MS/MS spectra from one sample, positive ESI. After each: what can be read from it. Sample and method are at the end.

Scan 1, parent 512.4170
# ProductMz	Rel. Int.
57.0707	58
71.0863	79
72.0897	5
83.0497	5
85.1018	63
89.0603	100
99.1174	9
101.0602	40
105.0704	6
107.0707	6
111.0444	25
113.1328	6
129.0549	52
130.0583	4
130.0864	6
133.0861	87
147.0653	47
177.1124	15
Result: [M+NH4]+ of C26H54O8; a weak lead is Dodecylheptaglycol, CCCCCCCCCCCCOCCOCCOCCOCCOCCOCCOCCO or something close to it. Class: Organooxygen compounds. Retention time: 4.9 min.
Ranked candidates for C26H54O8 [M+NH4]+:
  Dodecylheptaglycol, CCCCCCCCCCCCOCCOCCOCCOCCOCCOCCOCCO (0.62)
  something else (0.38)
Peaks:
  m/z 177.1124 C8H17O4+
  m/z 147.0653 C6H11O4+
  m/z 133.0861 C6H13O3+
  m/z 129.0549 C6H9O3+
  m/z 113.1328 C8H17+
  m/z 111.0444 C6H7O2+
  m/z 107.0707 C4H11O3+
  m/z 105.0704 C8H9+
  m/z 101.0602 C5H9O2+
  m/z 99.1174 C7H15+
  m/z 89.0603 C4H9O2+
  m/z 85.1018 C6H13+
  m/z 83.0497 C5H7O+
  m/z 71.0863 C5H11+
  m/z 57.0707 C4H9+

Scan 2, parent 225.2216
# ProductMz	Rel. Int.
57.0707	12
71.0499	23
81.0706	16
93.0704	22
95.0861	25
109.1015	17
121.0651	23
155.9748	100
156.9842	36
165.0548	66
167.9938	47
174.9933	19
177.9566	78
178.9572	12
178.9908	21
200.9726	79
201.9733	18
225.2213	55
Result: Ion C15H29O+, likely [M+H]+ of C15H28O; structure open. Much of the strong signal is not assigned to this ion. Retention time: 4.7 min.

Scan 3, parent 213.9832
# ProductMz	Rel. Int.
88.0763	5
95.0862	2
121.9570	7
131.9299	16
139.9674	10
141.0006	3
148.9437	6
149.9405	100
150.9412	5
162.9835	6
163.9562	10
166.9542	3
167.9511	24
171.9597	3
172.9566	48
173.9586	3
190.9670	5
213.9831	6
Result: Reads as inorganic or metal-containing ion. Retention time: 4.8 min.

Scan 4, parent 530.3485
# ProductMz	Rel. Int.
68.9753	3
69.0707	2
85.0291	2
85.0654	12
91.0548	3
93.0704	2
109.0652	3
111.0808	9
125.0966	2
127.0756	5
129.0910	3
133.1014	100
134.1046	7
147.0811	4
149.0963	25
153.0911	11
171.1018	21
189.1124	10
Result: Ion C31H48NO6+, likely [M+NH4]+ of C31H44O6; structure open. Class: Benzene and substituted derivatives. Retention time: 4.9 min.
Peaks:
  m/z 189.1124 C9H17O4+
  m/z 171.1018 C9H15O3+
  m/z 153.0911 C9H13O2+
  m/z 149.0963 C10H13O+
  m/z 133.1014 C10H13+
  m/z 127.0756 C7H11O2+
  m/z 111.0808 C7H11O+
  m/z 85.0654 C5H9O+

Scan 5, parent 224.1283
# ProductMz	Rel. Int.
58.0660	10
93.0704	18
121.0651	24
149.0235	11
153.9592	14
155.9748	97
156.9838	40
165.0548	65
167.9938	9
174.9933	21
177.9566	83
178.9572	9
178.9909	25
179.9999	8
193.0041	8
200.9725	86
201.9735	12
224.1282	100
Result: Ion formula probably C12H18NO3+. Much of the strong signal is not assigned to this ion. Retention time: 4.8 min.

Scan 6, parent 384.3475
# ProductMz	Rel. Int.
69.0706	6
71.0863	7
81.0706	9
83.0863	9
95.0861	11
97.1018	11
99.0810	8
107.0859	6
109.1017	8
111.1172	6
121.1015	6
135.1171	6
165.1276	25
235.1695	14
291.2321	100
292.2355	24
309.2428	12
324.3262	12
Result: The ion is C23H46NO3+. Much of the strong signal is not assigned to this ion. Retention time: 4.9 min.

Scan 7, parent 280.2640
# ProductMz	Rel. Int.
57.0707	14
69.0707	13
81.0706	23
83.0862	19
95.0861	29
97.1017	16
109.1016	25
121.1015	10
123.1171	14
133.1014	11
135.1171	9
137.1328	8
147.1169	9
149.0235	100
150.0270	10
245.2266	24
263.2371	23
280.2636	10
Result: The ion is C18H34NO+. Retention time: 4.9 min.
Peaks:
  m/z 280.2636 precursor
  m/z 263.2371 C18H31O+ (NH3 lost)
  m/z 245.2266 C18H29+ (H2O + NH3 lost)
  m/z 147.1169 C11H15+ (C7H19NO lost)
  m/z 137.1328 C10H17+ (C8H17NO lost)
  m/z 135.1171 C10H15+ (C8H19NO lost)
  m/z 133.1014 C10H13+ (C8H21NO lost)
  m/z 123.1171 C9H15+ (C9H19NO lost)
  m/z 121.1015 C9H13+ (C9H21NO lost)
  m/z 109.1016 C8H13+ (C10H21NO lost)
  m/z 97.1017 C7H13+ (C11H21NO lost)
  m/z 95.0861 C7H11+ (C11H23NO lost)
  m/z 83.0862 C6H11+ (C12H23NO lost)
  m/z 81.0706 C6H9+ (C12H25NO lost)
  m/z 69.0707 C5H9+
  m/z 57.0707 C4H9+

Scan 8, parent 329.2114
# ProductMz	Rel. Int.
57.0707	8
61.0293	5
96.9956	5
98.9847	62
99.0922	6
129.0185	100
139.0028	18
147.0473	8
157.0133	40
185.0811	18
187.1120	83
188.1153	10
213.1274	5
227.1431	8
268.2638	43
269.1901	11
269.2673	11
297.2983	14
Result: Ion formula probably C21H29O3+. Much of the strong signal is not assigned to this ion. Retention time: 4.7 min.

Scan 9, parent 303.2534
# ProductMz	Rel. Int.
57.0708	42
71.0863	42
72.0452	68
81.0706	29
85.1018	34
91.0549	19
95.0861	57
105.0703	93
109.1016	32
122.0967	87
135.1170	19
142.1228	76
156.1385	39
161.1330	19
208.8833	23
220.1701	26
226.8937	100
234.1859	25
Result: The ion is C17H35O4+. Retention time: 4.9 min.

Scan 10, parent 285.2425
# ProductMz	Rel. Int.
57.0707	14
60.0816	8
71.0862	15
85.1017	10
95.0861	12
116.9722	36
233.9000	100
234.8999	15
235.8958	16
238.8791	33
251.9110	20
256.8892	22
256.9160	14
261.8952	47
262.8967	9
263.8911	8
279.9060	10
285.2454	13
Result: Low-mass fragments fit 95.0861 C7H11+, 85.1017 C6H13+, 71.0862 C5H11+, 60.0816 C3H10N+, 57.0707 C4H9+. Retention time: 4.8 min.

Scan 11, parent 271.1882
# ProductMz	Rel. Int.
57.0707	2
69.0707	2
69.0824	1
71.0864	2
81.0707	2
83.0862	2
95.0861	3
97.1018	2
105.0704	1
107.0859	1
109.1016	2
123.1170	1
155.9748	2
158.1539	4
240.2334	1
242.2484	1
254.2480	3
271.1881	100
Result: Low-mass fragments fit 71.0864 C5H11+, 69.0707 C5H9+, 57.0707 C4H9+. Retention time: 4.8 min.

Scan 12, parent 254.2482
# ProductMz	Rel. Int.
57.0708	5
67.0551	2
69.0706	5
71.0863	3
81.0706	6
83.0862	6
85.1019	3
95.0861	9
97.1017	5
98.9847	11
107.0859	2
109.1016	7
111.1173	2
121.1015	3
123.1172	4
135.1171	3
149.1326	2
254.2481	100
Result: Ion C16H32NO+, likely [M+H]+ of C16H31NO; structure open. Retention time: 5.0 min.
Peaks:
  m/z 254.2481 precursor
  m/z 135.1171 C10H15+ (C6H17NO lost)
  m/z 123.1172 C9H15+ (C7H17NO lost)
  m/z 121.1015 C9H13+ (C7H19NO lost)
  m/z 111.1173 C8H15+ (C8H17NO lost)
  m/z 109.1016 C8H13+ (C8H19NO lost)
  m/z 107.0859 C8H11+ (C8H21NO lost)
  m/z 97.1017 C7H13+ (C9H19NO lost)
  m/z 95.0861 C7H11+ (C9H21NO lost)
  m/z 85.1019 C6H13+ (C10H19NO lost)
  m/z 83.0862 C6H11+ (C10H21NO lost)
  m/z 81.0706 C6H9+ (C10H23NO lost)
  m/z 71.0863 C5H11+ (C11H21NO lost)
  m/z 69.0706 C5H9+ (C11H23NO lost)
  m/z 67.0551 C5H7+ (C11H25NO lost)
  m/z 57.0708 C4H9+ (C12H23NO lost)

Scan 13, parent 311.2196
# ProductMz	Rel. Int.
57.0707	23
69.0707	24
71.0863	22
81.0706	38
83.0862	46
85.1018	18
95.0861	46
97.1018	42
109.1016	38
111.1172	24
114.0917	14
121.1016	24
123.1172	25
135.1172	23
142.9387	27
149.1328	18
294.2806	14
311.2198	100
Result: Ion formula probably C16H32NaO4+. Retention time: 4.7 min.
Peaks:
  m/z 311.2198 precursor
  m/z 149.1328 C11H17+ (C5H15NaO4 lost)
  m/z 135.1172 C10H15+ (C6H17NaO4 lost)
  m/z 123.1172 C9H15+ (C7H17NaO4 lost)
  m/z 121.1016 C9H13+ (C7H19NaO4 lost)
  m/z 111.1172 C8H15+
  m/z 109.1016 C8H13+
  m/z 97.1018 C7H13+
  m/z 95.0861 C7H11+
  m/z 85.1018 C6H13+
  m/z 83.0862 C6H11+
  m/z 81.0706 C6H9+
  m/z 71.0863 C5H11+
  m/z 69.0707 C5H9+
  m/z 57.0707 C4H9+

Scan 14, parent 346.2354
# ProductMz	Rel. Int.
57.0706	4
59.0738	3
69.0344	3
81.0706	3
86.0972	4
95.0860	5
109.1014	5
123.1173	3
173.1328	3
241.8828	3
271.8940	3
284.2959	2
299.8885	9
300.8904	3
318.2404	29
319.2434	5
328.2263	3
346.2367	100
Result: Losses from the precursor: CO to 318.2404. Low-mass fragments fit 123.1173 C9H15+, 109.1014 C8H13+, 95.0860 C7H11+, 86.0972 C5H12N+, 81.0706 C6H9+, 69.0344 C4H5O+, 57.0706 C4H9+. Retention time: 4.8 min.

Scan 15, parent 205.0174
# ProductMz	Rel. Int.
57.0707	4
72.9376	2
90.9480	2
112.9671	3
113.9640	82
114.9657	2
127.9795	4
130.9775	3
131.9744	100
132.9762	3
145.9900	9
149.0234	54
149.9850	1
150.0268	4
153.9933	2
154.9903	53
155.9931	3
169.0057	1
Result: Reads as inorganic or metal-containing ion. Retention time: 4.9 min.

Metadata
Organism: Mus musculus
MS platform: Q Exactive Plus
This injection: treatment: acetamiprid; material: cells; strain: Neuro-2a
Project: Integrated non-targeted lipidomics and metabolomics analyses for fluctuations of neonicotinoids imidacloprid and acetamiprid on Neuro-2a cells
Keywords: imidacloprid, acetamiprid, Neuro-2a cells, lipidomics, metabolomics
